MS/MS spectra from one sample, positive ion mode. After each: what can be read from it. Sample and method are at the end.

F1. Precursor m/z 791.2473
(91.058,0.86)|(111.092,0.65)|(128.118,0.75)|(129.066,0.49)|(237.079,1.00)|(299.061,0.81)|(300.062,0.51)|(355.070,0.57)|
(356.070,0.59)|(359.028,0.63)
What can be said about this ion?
Likely siloxane background ion. Retention time: 12.1 min.

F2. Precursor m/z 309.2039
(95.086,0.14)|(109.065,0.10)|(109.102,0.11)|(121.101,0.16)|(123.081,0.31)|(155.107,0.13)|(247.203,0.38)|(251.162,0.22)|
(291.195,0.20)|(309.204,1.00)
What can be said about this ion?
Candidate ion formulas, none certain: C16H30NaO4+ (score 0.14, explains 85%). Precursor loses H2O to 291.195. Low-mass fragments fit 155.107 C9H15O2+, 109.102 C8H13+, 109.065 C7H9O+, 95.086 C7H11+. Retention time: 8.6 min.

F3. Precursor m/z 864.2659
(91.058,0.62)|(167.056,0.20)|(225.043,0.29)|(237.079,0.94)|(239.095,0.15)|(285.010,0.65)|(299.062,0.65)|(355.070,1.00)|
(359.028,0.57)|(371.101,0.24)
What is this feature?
No annotation. Retention time: 12.3 min.

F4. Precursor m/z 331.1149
(81.071,0.07) "C6H9+"|(95.086,0.10) "C7H11+"|(109.101,0.06) "C8H13+"|(121.102,0.07)|(139.112,0.05) "C9H15O+"|(245.079,0.06) "C12H14NaO4+ loss of C4H6O2"|(277.216,0.10)|(295.226,0.12)|
(313.180,0.05)|(331.116,1.00) "precursor"
Annotation?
Best ion formula, uncertain: C16H20NaO6+. Retention time: 8.9 min.

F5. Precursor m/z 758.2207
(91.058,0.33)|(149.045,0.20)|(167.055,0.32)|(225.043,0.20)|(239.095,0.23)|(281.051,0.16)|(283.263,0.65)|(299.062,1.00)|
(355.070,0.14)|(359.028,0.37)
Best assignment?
Low-mass fragments fit 149.045 C5H9O5+. Retention time: 11.5 min.

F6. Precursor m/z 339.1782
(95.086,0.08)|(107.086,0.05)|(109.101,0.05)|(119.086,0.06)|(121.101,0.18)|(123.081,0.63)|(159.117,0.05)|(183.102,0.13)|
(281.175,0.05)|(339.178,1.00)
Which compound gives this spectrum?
Low-mass fragments fit 159.117 C12H15+, 119.086 C9H11+, 109.101 C8H13+, 107.086 C8H11+, 95.086 C7H11+. Retention time: 8.5 min.

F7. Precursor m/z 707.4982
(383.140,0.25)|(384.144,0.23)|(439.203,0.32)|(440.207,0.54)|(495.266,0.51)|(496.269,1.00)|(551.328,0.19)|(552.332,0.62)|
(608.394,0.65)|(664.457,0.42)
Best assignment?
Candidate ion formulas, none certain: C43H67N2O6+ (score 0.15, explains 66%). Retention time: 11.9 min.

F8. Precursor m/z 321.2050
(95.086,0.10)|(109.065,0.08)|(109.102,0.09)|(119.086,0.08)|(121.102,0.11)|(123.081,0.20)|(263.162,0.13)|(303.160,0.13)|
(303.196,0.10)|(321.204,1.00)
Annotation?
Precursor loses H2O to 303.196. Low-mass fragments fit 119.086 C9H11+, 109.102 C8H13+, 109.065 C7H9O+, 95.086 C7H11+. Retention time: 8.4 min.

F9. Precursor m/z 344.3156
(88.076,0.51) "C4H10NO+"|(89.060,0.05)|(106.087,1.00) "C4H12NO2+"|(116.071,0.03)|(133.086,0.04)|(134.081,0.09) "C5H12NO3+"|(283.263,0.20) "C18H35O2+ loss of C2H7NO"|(326.305,0.04)|
(344.316,0.15) "precursor"
Annotation?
Likely N,N-bis(2-hydroxyethyl)hexadecanamide, CCCCCCCCCCCCCCCC(=O)N(CCO)CCO or a close isomer (C20H41NO3, [M+H]+). Class: Fatty Acyls. Retention time: 10.9 min.
Candidates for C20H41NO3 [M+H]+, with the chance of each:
  N,N-bis(2-hydroxyethyl)hexadecanamide, CCCCCCCCCCCCCCCC(=O)N(CCO)CCO, p=0.77
  other, p=0.23

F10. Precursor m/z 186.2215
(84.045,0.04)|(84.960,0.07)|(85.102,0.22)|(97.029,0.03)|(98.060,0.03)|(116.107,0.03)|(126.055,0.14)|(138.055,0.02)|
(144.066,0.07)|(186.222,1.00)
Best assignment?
The ion is C12H28N+. Retention time: 8.9 min.

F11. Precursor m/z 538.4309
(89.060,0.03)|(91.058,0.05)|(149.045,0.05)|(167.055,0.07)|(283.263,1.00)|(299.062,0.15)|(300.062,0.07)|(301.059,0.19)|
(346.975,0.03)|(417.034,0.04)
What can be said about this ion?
Candidate ion formulas, none certain: C28H60NO8+ (score 0.40, explains 44%). Low-mass fragments fit 149.045 C5H9O5+. Retention time: 11.6 min.

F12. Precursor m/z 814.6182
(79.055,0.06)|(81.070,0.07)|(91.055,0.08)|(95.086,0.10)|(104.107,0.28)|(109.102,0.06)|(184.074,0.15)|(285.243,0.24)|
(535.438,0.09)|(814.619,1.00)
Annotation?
Low-mass fragments fit 109.102 C8H13+, 104.107 C5H14NO+, 95.086 C7H11+, 91.055 C7H7+, 81.070 C6H9+, 79.055 C6H7+. Often a marker: 104.107 (choline), 91.055 (benzyl or tropylium); isomers are possible. Retention time: 13.0 min.

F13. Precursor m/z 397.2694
(95.086,0.10) "C7H11+"|(109.101,0.10) "C8H13+"|(121.101,0.09)|(123.081,0.10)|(138.128,0.10) "C9H16N+"|(223.144,0.23) "C12H19N2O2+"|(279.206,0.15)|(293.186,0.19) "C16H25N2O3+"|
(379.314,0.09)|(397.270,1.00) "precursor"
What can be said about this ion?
Best ion formula, uncertain: C21H37N2O5+. Retention time: 9.9 min.

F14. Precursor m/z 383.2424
(101.060,0.26) "C5H9O2+"|(109.065,0.35) "C7H9O+"|(121.101,0.58)|(123.081,1.00)|(139.112,0.18) "C9H15O+"|(141.091,0.15) "C8H13O2+"|(163.112,0.10) "C11H15O+"|(169.086,0.85) "C9H13O3+"|
(227.127,0.16)|(267.159,0.26) "C15H23O4+"
Which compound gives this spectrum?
Likely formula C21H34O6 ([M+H]+, ion C21H35O6+). Retention time: 8.9 min.

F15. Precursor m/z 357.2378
(95.086,0.03)|(107.086,0.03)|(138.128,0.04) "C9H16N+"|(142.086,0.08) "C7H12NO2+"|(223.144,0.11) "C12H19N2O2+"|(255.170,0.16) "C13H23N2O3+"|(293.186,0.13)|(295.201,0.07) "C16H27N2O3+ loss of C2H6O2"|
(325.212,1.00) "C17H29N2O4+ loss of CH4O"|(357.238,0.08) "precursor"
Best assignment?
Likely formula C18H32N2O5 ([M+H]+, ion C18H33N2O5+). Retention time: 9.7 min.

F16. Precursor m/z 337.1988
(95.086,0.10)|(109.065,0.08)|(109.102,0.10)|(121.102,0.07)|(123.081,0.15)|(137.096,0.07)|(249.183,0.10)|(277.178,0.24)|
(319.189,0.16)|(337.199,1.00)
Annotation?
Precursor loses H2O to 319.189, C2H4O2 to 277.178. Low-mass fragments fit 137.096 C9H13O+, 109.102 C8H13+, 109.065 C7H9O+, 95.086 C7H11+. Retention time: 8.6 min.

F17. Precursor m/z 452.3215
(89.060,0.90) "C4H9O2+"|(107.071,0.18) "C4H11O3+"|(145.122,0.63) "C8H17O2+ (*CCOCCOCCCC)"|(155.070,1.00) "C8H11O3+"|(157.086,0.17) "C8H13O3+"|(163.133,0.90) "C8H19O3+ (*OCCOCCOCCCC)"|(173.081,0.16) "C8H13O4+"|(217.107,0.34) "C10H17O5+"|
(255.159,0.23)|(317.196,0.46)
What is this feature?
[M+NH4]+ of C22H42O8, probably Bis[2-(2-butoxyethoxy)ethyl] hexandioate, CCCCOCCOCCOC(=O)CCCCC(=O)OCCOCCOCCCC. Retention time: 10.3 min.
Candidates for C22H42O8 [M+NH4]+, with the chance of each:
  Bis[2-(2-butoxyethoxy)ethyl] hexandioate, CCCCOCCOCCOC(=O)CCCCC(=O)OCCOCCOCCCC, p=0.71
  bis[2-(2-butoxyethoxy)ethyl] 2-propylpropanedioate, CCCCOCCOCCOC(=O)C(CCC)C(=O)OCCOCCOCCCC, p=0.03
  other, p=0.26

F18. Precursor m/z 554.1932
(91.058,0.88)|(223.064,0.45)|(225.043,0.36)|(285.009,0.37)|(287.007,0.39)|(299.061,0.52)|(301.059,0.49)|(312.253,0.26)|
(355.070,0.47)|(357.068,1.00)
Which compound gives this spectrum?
No annotation. Retention time: 12.1 min.

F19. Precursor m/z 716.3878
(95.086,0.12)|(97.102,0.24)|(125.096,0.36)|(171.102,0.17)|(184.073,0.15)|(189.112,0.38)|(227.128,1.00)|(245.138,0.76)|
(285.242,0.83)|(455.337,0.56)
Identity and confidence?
Low-mass fragments fit 171.102 C9H15O3+, 125.096 C8H13O+, 97.102 C7H13+, 95.086 C7H11+. Retention time: 10.1 min.

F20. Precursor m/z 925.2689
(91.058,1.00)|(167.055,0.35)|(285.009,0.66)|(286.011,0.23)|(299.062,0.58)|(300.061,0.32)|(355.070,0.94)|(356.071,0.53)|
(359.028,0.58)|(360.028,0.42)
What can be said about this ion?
Likely siloxane background ion. Retention time: 12.9 min.

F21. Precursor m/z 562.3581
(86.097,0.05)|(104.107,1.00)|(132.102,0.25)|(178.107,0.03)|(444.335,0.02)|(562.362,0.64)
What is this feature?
Candidate ion formulas, none certain: C28H52NO10+ (score 0.85, explains 89%). Low-mass fragments fit 132.102 C6H14NO2+, 104.107 C5H14NO+. Often a marker: 104.107 (choline); isomers are possible. Retention time: 10.0 min.

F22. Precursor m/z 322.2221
(89.060,0.18) "C4H9O2+"|(111.044,0.32) "C6H7O2+"|(115.076,0.23) "C6H11O2+"|(129.055,0.15) "C6H9O3+"|(143.070,0.18) "C7H11O3+"|(145.122,0.17) "C8H17O2+"|(155.070,0.32) "C8H11O3+"|(161.081,0.20) "C7H13O4+"|
(163.133,0.12) "C8H19O3+"|(187.096,1.00)
What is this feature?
The ion is C15H32NO6+. Retention time: 9.3 min.

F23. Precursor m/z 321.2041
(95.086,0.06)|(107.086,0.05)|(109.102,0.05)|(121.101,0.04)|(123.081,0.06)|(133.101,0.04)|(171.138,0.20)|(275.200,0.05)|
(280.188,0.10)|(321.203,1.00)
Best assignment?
Precursor loses CH2O2 to 275.200. Low-mass fragments fit 171.138 C10H19O2+, 109.102 C8H13+, 107.086 C8H11+, 95.086 C7H11+. Retention time: 9.1 min.

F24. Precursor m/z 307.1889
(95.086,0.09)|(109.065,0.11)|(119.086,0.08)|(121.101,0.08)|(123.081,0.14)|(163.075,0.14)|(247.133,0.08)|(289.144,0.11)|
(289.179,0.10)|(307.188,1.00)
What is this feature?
Precursor loses H2O to 289.179. Low-mass fragments fit 119.086 C9H11+, 109.065 C7H9O+, 95.086 C7H11+. Retention time: 9.0 min.

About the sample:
Source given for the study: environmental samples
Instrument: Q Exactive
Preparation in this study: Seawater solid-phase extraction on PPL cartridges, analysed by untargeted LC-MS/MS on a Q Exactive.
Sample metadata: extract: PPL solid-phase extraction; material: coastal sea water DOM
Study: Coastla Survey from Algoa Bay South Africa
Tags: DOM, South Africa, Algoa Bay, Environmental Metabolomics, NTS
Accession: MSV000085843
